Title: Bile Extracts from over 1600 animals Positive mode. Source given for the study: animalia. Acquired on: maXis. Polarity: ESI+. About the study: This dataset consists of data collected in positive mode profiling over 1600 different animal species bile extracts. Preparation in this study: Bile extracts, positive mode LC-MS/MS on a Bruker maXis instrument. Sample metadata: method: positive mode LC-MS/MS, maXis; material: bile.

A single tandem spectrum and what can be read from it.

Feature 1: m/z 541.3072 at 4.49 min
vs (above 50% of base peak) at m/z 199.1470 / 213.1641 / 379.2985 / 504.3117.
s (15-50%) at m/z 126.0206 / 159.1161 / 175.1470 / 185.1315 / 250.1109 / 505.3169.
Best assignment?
No confident formula. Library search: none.
